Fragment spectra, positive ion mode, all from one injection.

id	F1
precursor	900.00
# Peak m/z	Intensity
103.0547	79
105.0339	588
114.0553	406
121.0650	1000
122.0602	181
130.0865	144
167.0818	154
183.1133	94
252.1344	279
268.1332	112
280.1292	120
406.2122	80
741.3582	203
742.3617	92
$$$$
Small ions: 167.0818 C8H11N2O2+, 130.0865 C6H12NO2+, 122.0602 C7H8NO+, 121.0650 C8H9O+, 114.0553 C5H8NO2+, 103.0547 C8H7+. Eluted at 641 s.

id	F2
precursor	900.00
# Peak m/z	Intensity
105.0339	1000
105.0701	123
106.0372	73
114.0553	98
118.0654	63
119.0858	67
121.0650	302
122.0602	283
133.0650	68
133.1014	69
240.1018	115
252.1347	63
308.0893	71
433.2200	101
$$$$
Small ions: 133.1014 C10H13+, 122.0602 C7H8NO+, 121.0650 C8H9O+, 119.0858 C9H11+, 118.0654 C8H8N+, 114.0553 C5H8NO2+, 105.0701 C8H9+. Eluted at 639 s.

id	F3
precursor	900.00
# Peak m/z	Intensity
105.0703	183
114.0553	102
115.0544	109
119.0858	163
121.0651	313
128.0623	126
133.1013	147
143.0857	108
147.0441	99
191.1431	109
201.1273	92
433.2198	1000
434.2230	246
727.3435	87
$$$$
Small ions: 143.0857 C11H11+, 133.1013 C10H13+, 121.0651 C8H9O+, 119.0858 C9H11+, 115.0544 C9H7+, 114.0553 C5H8NO2+, 105.0703 C8H9+. Eluted at 632 s.

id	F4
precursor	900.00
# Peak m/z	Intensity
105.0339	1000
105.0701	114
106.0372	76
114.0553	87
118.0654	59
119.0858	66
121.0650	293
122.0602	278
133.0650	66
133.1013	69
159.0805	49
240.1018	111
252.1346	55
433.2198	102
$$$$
Small ions: 133.1013 C10H13+, 122.0602 C7H8NO+, 121.0650 C8H9O+, 119.0858 C9H11+, 118.0654 C8H8N+, 114.0553 C5H8NO2+, 105.0701 C8H9+. Eluted at 638 s.

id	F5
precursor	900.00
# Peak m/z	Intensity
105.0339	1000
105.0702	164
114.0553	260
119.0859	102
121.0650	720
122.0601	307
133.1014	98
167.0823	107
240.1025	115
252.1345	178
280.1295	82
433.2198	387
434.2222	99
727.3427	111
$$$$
Small ions: 133.1014 C10H13+, 122.0601 C7H8NO+, 121.0650 C8H9O+, 119.0859 C9H11+, 114.0553 C5H8NO2+, 105.0702 C8H9+. Eluted at 635 s.

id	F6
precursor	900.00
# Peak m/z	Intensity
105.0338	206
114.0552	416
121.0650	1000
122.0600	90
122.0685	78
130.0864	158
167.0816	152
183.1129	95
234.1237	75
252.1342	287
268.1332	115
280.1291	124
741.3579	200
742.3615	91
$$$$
Small ions: 167.0816 C8H11N2O2+, 130.0864 C6H12NO2+, 122.0600 C7H8NO+, 121.0650 C8H9O+, 114.0552 C5H8NO2+. Eluted at 642 s.

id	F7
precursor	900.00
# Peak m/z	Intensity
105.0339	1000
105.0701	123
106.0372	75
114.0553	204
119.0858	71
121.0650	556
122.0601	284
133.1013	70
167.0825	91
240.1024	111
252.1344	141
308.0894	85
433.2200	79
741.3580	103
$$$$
Small ions: 133.1013 C10H13+, 122.0601 C7H8NO+, 121.0650 C8H9O+, 119.0858 C9H11+, 114.0553 C5H8NO2+, 105.0701 C8H9+. Eluted at 640 s.

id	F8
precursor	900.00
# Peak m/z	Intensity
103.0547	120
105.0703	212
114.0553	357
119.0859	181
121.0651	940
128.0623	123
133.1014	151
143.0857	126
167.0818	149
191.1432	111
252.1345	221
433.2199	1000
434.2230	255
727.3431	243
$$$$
Small ions: 167.0818 C8H11N2O2+, 143.0857 C11H11+, 133.1014 C10H13+, 121.0651 C8H9O+, 119.0859 C9H11+, 114.0553 C5H8NO2+, 105.0703 C8H9+, 103.0547 C8H7+. Eluted at 633 s.

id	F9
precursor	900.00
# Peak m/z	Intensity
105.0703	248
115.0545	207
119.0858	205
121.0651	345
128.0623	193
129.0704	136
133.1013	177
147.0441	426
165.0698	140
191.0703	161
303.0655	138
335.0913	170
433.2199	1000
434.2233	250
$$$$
Small ions: 133.1013 C10H13+, 129.0704 C10H9+, 121.0651 C8H9O+, 119.0858 C9H11+, 115.0545 C9H7+, 105.0703 C8H9+. Eluted at 631 s.

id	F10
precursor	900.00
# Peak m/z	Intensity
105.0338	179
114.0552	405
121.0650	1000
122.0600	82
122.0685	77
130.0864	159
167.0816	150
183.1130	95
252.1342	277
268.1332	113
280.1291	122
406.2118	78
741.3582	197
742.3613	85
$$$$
Small ions: 167.0816 C8H11N2O2+, 130.0864 C6H12NO2+, 122.0600 C7H8NO+, 121.0650 C8H9O+, 114.0552 C5H8NO2+. Eluted at 642 s.

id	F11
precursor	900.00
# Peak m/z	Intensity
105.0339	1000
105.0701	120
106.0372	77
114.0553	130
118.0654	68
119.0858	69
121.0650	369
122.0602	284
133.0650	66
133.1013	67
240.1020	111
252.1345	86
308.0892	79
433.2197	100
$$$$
Small ions: 133.1013 C10H13+, 122.0602 C7H8NO+, 121.0650 C8H9O+, 119.0858 C9H11+, 118.0654 C8H8N+, 114.0553 C5H8NO2+, 105.0701 C8H9+. Eluted at 639 s.

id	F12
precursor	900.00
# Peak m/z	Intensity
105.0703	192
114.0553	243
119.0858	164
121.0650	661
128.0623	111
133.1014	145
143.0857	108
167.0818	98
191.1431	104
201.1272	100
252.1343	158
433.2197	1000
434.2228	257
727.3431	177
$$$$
Small ions: 167.0818 C8H11N2O2+, 143.0857 C11H11+, 133.1014 C10H13+, 121.0650 C8H9O+, 119.0858 C9H11+, 114.0553 C5H8NO2+, 105.0703 C8H9+. Eluted at 633 s.

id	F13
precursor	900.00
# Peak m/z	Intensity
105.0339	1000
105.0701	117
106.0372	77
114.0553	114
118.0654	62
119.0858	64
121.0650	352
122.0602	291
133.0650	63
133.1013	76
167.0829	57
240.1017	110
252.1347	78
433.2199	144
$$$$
Small ions: 133.1013 C10H13+, 122.0602 C7H8NO+, 121.0650 C8H9O+, 119.0858 C9H11+, 118.0654 C8H8N+, 114.0553 C5H8NO2+, 105.0701 C8H9+. Eluted at 637 s.

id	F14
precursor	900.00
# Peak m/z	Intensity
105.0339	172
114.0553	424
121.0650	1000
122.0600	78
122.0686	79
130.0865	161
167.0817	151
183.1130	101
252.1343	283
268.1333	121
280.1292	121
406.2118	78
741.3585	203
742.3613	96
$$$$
Small ions: 167.0817 C8H11N2O2+, 130.0865 C6H12NO2+, 122.0600 C7H8NO+, 121.0650 C8H9O+, 114.0553 C5H8NO2+. Eluted at 643 s.

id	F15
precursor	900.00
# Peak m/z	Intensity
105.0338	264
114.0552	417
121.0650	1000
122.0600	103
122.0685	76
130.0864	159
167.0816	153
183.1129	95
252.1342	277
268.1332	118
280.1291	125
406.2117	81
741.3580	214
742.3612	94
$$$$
Small ions: 167.0816 C8H11N2O2+, 130.0864 C6H12NO2+, 122.0600 C7H8NO+, 121.0650 C8H9O+, 114.0552 C5H8NO2+. Eluted at 641 s.

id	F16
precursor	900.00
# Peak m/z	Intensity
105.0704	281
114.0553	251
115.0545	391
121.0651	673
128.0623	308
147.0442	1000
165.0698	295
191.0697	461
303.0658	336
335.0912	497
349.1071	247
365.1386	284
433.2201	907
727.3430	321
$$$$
Small ions: 121.0651 C8H9O+, 115.0545 C9H7+, 114.0553 C5H8NO2+, 105.0704 C8H9+. Eluted at 631 s.

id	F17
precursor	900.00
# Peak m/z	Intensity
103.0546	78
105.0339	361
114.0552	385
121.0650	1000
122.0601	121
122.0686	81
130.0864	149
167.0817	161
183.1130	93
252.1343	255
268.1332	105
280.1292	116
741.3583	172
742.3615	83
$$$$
Small ions: 167.0817 C8H11N2O2+, 130.0864 C6H12NO2+, 122.0601 C7H8NO+, 121.0650 C8H9O+, 114.0552 C5H8NO2+, 103.0546 C8H7+. Eluted at 641 s.

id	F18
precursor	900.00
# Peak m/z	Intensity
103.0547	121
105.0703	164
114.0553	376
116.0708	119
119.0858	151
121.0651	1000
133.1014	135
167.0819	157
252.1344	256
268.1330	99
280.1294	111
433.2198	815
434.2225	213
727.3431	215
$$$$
Small ions: 167.0819 C8H11N2O2+, 133.1014 C10H13+, 121.0651 C8H9O+, 119.0858 C9H11+, 116.0708 C5H10NO2+, 114.0553 C5H8NO2+, 105.0703 C8H9+, 103.0547 C8H7+. Eluted at 634 s.

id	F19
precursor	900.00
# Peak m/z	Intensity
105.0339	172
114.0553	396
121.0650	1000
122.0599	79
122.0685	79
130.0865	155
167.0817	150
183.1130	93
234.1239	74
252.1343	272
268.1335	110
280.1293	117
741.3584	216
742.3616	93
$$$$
Small ions: 167.0817 C8H11N2O2+, 130.0865 C6H12NO2+, 122.0599 C7H8NO+, 121.0650 C8H9O+, 114.0553 C5H8NO2+. Eluted at 643 s.

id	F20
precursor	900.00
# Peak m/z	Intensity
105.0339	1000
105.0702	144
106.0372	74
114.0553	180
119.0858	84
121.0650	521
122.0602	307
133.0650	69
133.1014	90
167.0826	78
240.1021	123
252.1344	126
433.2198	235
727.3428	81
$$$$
Small ions: 133.1014 C10H13+, 122.0602 C7H8NO+, 121.0650 C8H9O+, 119.0858 C9H11+, 114.0553 C5H8NO2+, 105.0702 C8H9+. Eluted at 636 s.

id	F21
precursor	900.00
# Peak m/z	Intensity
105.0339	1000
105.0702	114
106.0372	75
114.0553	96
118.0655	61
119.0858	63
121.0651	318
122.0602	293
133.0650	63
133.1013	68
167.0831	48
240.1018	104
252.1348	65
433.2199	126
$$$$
Small ions: 133.1013 C10H13+, 122.0602 C7H8NO+, 121.0651 C8H9O+, 119.0858 C9H11+, 118.0655 C8H8N+, 114.0553 C5H8NO2+, 105.0702 C8H9+. Eluted at 637 s.

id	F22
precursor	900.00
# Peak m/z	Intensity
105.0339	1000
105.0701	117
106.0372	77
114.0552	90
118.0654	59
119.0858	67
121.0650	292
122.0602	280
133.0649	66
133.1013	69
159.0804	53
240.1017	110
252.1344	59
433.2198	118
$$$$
Small ions: 133.1013 C10H13+, 122.0602 C7H8NO+, 121.0650 C8H9O+, 119.0858 C9H11+, 118.0654 C8H8N+, 114.0552 C5H8NO2+, 105.0701 C8H9+. Eluted at 637 s.

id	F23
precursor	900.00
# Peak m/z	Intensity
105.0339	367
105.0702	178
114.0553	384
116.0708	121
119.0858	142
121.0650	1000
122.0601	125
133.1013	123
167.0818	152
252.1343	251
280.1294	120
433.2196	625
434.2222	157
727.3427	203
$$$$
Small ions: 167.0818 C8H11N2O2+, 133.1013 C10H13+, 122.0601 C7H8NO+, 121.0650 C8H9O+, 119.0858 C9H11+, 116.0708 C5H10NO2+, 114.0553 C5H8NO2+, 105.0702 C8H9+. Eluted at 634 s.

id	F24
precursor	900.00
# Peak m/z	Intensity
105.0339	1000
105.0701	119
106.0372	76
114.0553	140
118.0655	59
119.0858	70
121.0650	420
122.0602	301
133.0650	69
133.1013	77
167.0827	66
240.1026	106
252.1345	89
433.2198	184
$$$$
Small ions: 133.1013 C10H13+, 122.0602 C7H8NO+, 121.0650 C8H9O+, 119.0858 C9H11+, 118.0655 C8H8N+, 114.0553 C5H8NO2+, 105.0701 C8H9+. Eluted at 636 s.

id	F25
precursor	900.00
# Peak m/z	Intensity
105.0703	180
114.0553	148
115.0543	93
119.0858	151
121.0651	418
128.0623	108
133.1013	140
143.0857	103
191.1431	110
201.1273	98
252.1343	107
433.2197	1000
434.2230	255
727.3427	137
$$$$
Small ions: 143.0857 C11H11+, 133.1013 C10H13+, 121.0651 C8H9O+, 119.0858 C9H11+, 115.0543 C9H7+, 114.0553 C5H8NO2+, 105.0703 C8H9+. Eluted at 633 s.

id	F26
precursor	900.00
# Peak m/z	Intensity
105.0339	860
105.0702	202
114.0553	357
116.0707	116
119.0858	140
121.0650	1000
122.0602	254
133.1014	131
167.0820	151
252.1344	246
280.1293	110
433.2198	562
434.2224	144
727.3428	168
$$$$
Small ions: 167.0820 C8H11N2O2+, 133.1014 C10H13+, 122.0602 C7H8NO+, 121.0650 C8H9O+, 119.0858 C9H11+, 116.0707 C5H10NO2+, 114.0553 C5H8NO2+, 105.0702 C8H9+. Eluted at 635 s.

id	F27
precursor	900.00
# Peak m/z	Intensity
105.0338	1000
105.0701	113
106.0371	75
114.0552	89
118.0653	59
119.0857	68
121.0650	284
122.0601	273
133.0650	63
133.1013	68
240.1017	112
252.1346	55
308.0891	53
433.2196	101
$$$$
Small ions: 133.1013 C10H13+, 122.0601 C7H8NO+, 121.0650 C8H9O+, 119.0857 C9H11+, 118.0653 C8H8N+, 114.0552 C5H8NO2+, 105.0701 C8H9+. Eluted at 638 s.

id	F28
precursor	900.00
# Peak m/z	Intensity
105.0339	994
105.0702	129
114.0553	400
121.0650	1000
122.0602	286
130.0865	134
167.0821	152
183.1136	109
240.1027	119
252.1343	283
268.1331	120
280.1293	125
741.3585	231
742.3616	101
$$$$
Small ions: 167.0821 C8H11N2O2+, 130.0865 C6H12NO2+, 122.0602 C7H8NO+, 121.0650 C8H9O+, 114.0553 C5H8NO2+, 105.0702 C8H9+. Eluted at 640 s.

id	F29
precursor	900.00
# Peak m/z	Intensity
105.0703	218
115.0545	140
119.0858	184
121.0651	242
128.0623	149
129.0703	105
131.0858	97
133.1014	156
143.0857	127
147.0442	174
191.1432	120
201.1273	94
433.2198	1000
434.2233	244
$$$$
Small ions: 143.0857 C11H11+, 133.1014 C10H13+, 131.0858 C10H11+, 129.0703 C10H9+, 121.0651 C8H9O+, 119.0858 C9H11+, 115.0545 C9H7+, 105.0703 C8H9+. Eluted at 632 s.

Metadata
Acquired on: Q Exactive HF
Preparation in this study: Mixture of known natural product standards analysed on a Q Exactive HF with DDA MS/MS or all-ion fragmentation.
Study design: A mixture of known natural products was analysed to compare data-dependent MS/MS acquisition with all-ion fragmentation on the same instrument. The runs differ only in acquisition mode.
Method: all ion fragmentation (AIF), Q Exactive HF
Material: mixture of known natural products
Run type: standard
Study: DDA MS/MS and AIF of a mixture of known Natural Products.
